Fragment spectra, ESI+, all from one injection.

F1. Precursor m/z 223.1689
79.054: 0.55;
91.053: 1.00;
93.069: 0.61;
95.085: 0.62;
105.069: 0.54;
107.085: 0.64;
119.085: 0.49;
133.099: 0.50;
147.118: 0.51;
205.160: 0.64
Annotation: Ion formula C14H23O2+; adduct and structure open. tR 483 s.

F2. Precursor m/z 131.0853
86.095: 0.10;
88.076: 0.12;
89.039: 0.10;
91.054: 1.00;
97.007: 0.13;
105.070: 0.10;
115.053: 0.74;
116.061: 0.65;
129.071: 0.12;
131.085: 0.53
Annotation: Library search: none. No confident formula. Precursor loses C3H6 to 89.039. Fragments with one fitting formula: 105.070 C8H9+, 91.054 C7H7+, 89.039 C7H5+. Often a marker: 91.054 (benzyl or tropylium); isomers are possible. tR 486 s.

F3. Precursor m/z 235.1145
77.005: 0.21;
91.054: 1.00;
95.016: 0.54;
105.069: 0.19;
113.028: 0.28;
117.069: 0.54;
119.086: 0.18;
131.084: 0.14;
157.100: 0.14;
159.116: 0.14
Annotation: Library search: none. No confident formula. Fragments with one fitting formula: 119.086 C9H11+, 117.069 C9H9+, 91.054 C7H7+. Often a marker: 91.054 (benzyl or tropylium); isomers are possible. tR 464 s.

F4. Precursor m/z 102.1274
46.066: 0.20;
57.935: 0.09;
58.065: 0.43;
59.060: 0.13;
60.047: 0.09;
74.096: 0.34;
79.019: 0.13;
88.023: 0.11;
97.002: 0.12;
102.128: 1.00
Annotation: Tentatively Triethylamine, CCN(CC)CC (C6H15N, [M+H]+). tR 488 s.

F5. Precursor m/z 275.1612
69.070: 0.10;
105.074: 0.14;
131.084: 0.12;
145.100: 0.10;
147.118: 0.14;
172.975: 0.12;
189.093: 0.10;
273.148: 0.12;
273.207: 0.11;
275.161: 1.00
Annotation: Tentative composition C15H24NaO3+. This scan alone may not settle the call. tR 469 s.

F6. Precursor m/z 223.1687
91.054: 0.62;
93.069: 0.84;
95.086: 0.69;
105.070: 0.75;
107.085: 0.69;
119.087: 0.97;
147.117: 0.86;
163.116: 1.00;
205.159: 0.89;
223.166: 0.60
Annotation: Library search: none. No confident formula. Precursor loses H2O to 205.159. Fragments with one fitting formula: 147.117 C11H15+, 107.085 C8H11+, 105.070 C8H9+, 91.054 C7H7+. Often a marker: 91.054 (benzyl or tropylium); isomers are possible. tR 482 s.

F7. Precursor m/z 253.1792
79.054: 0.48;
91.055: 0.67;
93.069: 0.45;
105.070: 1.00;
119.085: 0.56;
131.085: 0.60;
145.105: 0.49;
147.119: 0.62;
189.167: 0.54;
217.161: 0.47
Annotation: Ion formula C15H25O3+; adduct and structure open. tR 473 s.

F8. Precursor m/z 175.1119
45.034: 0.17 "C2H5O+";
91.054: 0.88 "C7H7+ (loss of C5H8O)";
105.070: 0.28 "C8H9+ (loss of C4H6O)";
115.053: 0.17;
116.061: 0.23 "C9H8+•";
117.069: 0.24 "C9H9+ (loss of C3H6O)";
118.040: 0.13 "C8H6O+•";
119.085: 0.18 "C9H11+ (loss of C3H4O)";
131.086: 1.00 "C10H11+ (loss of C2H4O)";
141.069: 0.11 "C11H9+ (loss of CH6O)"
Annotation: Tentative composition C12H15O+. This scan alone may not settle the call. Estimated probability 0.83. tR 486 s.

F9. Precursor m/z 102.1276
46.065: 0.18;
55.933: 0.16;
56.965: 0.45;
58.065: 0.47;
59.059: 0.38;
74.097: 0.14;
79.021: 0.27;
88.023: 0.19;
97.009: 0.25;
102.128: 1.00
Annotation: Tentatively Triethylamine, CCN(CC)CC (C6H15N, [M+H]+). Some main peaks are unassigned, so the spectrum may be mixed. tR 466 s.

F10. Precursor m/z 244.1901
81.070: 0.31 "C6H9+";
95.086: 0.39 "C7H11+";
97.101: 0.39 "C7H13+";
120.081: 0.23 "C8H10N+";
121.101: 0.27 "C9H13+";
163.148: 0.76 "C12H19+ (loss of CH7NO3)";
180.175: 0.54 "C12H22N+ (loss of CH2O2 + H2O)";
181.157: 0.30;
198.189: 0.31;
226.182: 1.00
Annotation: C13H26NO3+; most likely C13H25NO3 as [M+H]+. No structure assigned. Class: Fatty Acyls. Estimated probability 0.92. tR 468 s.
Candidates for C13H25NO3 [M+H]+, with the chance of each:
13-amino-13-oxotridecanoic acid, NC(=O)CCCCCCCCCCCC(=O)O (in silico) (0.21)
something else (0.79)

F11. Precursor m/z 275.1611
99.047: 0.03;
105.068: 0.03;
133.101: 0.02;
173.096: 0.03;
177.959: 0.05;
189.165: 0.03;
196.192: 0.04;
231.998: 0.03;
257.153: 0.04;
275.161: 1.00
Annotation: Tentative composition C15H24NaO3+. This scan alone may not settle the call. tR 473 s.

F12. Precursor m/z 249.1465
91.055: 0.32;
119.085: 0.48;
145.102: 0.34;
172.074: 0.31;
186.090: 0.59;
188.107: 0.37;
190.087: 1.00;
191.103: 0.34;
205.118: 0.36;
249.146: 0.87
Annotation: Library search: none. No confident formula. Fragments with one fitting formula: 119.085 C9H11+. tR 466 s.

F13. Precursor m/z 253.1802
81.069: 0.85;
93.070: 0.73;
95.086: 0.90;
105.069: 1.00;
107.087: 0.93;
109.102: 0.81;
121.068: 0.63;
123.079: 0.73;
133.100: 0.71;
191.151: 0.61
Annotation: Tentative composition C15H25O3+. This scan alone may not settle the call. tR 477 s.

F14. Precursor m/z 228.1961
55.054: 0.24 "C4H7+";
79.053: 0.12 "C6H7+";
81.070: 0.66 "C6H9+";
83.085: 0.17 "C6H11+";
91.053: 0.15;
93.069: 0.20 "C7H9+";
95.086: 1.00 "C7H11+";
97.101: 0.28 "C7H13+";
109.101: 0.81 "C8H13+";
175.144: 0.18
Annotation: Tentative composition C13H26NO2+. This scan alone may not settle the call. Estimated probability 0.87. tR 490 s.

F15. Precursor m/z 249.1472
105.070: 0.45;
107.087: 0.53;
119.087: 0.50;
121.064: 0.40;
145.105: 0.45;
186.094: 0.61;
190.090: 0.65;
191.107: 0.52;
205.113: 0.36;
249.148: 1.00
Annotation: Ion formula C15H21O3+; adduct and structure open. This scan alone may not settle the call. Some main peaks are unassigned, so the spectrum may be mixed. tR 465 s.

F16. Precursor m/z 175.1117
45.033: 0.12 "C2H5O+";
91.054: 0.62 "C7H7+ (loss of C5H8O)";
105.070: 0.16 "C8H9+ (loss of C4H6O)";
115.055: 0.20;
116.062: 0.32 "C9H8+•";
119.086: 0.12 "C9H11+ (loss of C3H4O)";
129.070: 0.14 "C10H9+ (loss of C2H6O)";
131.086: 1.00 "C10H11+ (loss of C2H4O)";
132.088: 0.15;
142.076: 0.13
Annotation: Tentative composition C12H15O+. Estimated probability 0.68. tR 485 s.

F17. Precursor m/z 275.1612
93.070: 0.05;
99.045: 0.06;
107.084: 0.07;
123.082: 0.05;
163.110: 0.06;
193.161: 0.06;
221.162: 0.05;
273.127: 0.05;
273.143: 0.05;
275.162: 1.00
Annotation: Tentative composition C15H24NaO3+. tR 464 s.

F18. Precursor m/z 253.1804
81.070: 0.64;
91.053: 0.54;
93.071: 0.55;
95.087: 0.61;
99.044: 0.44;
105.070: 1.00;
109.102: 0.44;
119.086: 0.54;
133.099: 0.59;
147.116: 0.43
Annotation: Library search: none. No confident formula. Fragments with one fitting formula: 105.070 C8H9+, 99.044 C5H7O2+, 81.070 C6H9+. tR 482 s.

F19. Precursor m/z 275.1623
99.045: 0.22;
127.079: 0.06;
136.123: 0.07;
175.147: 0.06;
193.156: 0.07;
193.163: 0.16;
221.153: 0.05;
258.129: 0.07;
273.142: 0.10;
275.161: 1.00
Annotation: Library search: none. No confident formula. tR 462 s.

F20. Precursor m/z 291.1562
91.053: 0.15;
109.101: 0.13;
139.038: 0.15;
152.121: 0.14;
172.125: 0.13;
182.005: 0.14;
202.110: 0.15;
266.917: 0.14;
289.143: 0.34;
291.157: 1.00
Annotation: Ion formula C15H24NaO4+; adduct and structure open. Another ion of the same compound would help confirm this. tR 476 s.

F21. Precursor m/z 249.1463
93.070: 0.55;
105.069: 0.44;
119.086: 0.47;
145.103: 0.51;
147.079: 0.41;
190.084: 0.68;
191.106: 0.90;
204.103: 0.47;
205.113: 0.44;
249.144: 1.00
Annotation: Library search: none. No confident formula. Fragments with one fitting formula: 93.070 C7H9+. tR 465 s.

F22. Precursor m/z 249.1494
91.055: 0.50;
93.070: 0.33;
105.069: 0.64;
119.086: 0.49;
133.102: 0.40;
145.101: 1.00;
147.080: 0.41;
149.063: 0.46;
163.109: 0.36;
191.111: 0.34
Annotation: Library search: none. No confident formula. Fragments with one fitting formula: 145.101 C11H13+, 119.086 C9H11+, 93.070 C7H9+. tR 463 s.

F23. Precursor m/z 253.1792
81.070: 0.91 "C6H9+";
91.054: 0.51 "C7H7+";
93.070: 0.91 "C7H9+";
95.085: 0.80 "C7H11+";
105.069: 0.91 "C8H9+";
107.086: 0.67 "C8H11+";
109.101: 0.71 "C8H13+";
119.085: 1.00 "C9H11+";
121.101: 0.59 "C9H13+";
133.099: 0.55
Annotation: Ion formula C15H25O3+; adduct and structure open. This scan alone may not settle the call. Estimated probability 0.98. tR 483 s.

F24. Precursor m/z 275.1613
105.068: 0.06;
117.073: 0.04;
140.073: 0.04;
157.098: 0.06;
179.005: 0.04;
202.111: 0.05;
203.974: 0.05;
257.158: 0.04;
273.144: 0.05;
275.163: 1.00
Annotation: Tentative composition C15H24NaO3+. tR 472 s.

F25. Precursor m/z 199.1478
105.075: 0.25;
129.067: 0.20;
141.071: 0.53 "C11H9+ (loss of C4H10)";
142.078: 0.72 "C11H10+•";
143.085: 0.24 "C11H11+ (loss of C4H8)";
146.961: 0.20;
155.084: 0.37;
157.101: 1.00 "C12H13+ (loss of C3H6)";
169.101: 0.18 "C13H13+ (loss of C2H6)";
171.115: 0.27
Annotation: Tentative composition C15H19+. This spectrum alone may not be enough to confirm it. Estimated probability 0.84. tR 469 s.

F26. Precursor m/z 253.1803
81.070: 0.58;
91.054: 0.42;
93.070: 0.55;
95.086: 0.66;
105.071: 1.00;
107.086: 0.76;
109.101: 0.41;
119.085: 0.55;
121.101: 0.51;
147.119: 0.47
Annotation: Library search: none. No confident formula. Fragments with one fitting formula: 121.101 C9H13+, 119.085 C9H11+, 109.101 C8H13+, 95.086 C7H11+, 93.070 C7H9+, 91.054 C7H7+, 81.070 C6H9+. Often a marker: 91.054 (benzyl or tropylium); isomers are possible. tR 471 s.

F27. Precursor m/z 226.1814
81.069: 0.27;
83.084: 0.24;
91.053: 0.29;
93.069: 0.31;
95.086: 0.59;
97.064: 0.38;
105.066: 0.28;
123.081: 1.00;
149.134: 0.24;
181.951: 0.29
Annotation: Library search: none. No confident formula. Fragments with one fitting formula: 97.064 C6H9O+, 81.069 C6H9+. tR 468 s.

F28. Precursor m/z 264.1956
58.064: 0.51 "C3H8N+";
91.054: 0.82 "C7H7+";
93.070: 0.38 "C7H9+";
99.043: 0.50 "C5H7O2+";
105.070: 0.69 "C8H9+";
117.069: 0.40 "C9H9+";
119.085: 0.52 "C9H11+";
203.125: 0.71;
246.185: 0.32 "C16H24NO+ (loss of H2O)";
264.197: 1.00 "C16H26NO2+ precursor"
Annotation: Tentative composition C16H26NO2+. Estimated probability 0.80. tR 490 s.

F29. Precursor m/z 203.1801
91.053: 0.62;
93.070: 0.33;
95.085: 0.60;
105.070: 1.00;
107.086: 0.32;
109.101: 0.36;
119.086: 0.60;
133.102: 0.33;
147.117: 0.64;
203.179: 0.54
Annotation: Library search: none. No confident formula. Precursor loses C4H8 to 147.117. Fragments with one fitting formula: 147.117 C11H15+, 119.086 C9H11+, 109.101 C8H13+, 105.070 C8H9+, 95.085 C7H11+, 93.070 C7H9+. tR 485 s.

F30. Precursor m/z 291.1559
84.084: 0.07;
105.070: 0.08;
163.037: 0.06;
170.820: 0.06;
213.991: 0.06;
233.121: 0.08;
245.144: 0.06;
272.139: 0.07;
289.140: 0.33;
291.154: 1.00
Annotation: Tentative composition C15H24NaO4+. tR 461 s.

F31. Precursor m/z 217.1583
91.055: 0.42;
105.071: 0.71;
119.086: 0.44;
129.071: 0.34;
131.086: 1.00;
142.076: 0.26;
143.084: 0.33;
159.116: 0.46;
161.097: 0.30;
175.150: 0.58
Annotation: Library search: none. No confident formula. Precursor loses C4H8 to 161.097. Fragments with one fitting formula: 159.116 C12H15+, 131.086 C10H11+, 119.086 C9H11+. tR 483 s.

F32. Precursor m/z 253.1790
81.068: 0.66;
91.054: 0.59 "C7H7+";
93.070: 0.61 "C7H9+";
95.086: 0.56 "C7H11+";
105.070: 1.00 "C8H9+";
107.086: 0.71 "C8H11+";
109.102: 0.54 "C8H13+";
119.085: 0.73 "C9H11+";
133.100: 0.57 "C10H13+";
147.115: 0.59
Annotation: Tentative composition C15H25O3+. Estimated probability 0.80. tR 478 s.

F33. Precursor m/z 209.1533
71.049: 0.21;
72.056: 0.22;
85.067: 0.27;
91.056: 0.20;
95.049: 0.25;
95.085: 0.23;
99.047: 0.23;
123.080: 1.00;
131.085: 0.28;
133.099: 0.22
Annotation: Ion formula C13H21O2+; adduct and structure open. Some main peaks are unassigned, so the spectrum may be mixed. tR 468 s.

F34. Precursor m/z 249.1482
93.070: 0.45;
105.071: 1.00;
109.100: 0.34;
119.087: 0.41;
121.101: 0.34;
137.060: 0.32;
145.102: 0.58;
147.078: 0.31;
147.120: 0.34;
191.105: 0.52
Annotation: C15H21O3+; most likely C15H20O3 as [M+H]+. No structure assigned. tR 461 s.

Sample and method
Organism: Dictyotales
Instrument: UHPLC-ESI-MS qTof
Preparation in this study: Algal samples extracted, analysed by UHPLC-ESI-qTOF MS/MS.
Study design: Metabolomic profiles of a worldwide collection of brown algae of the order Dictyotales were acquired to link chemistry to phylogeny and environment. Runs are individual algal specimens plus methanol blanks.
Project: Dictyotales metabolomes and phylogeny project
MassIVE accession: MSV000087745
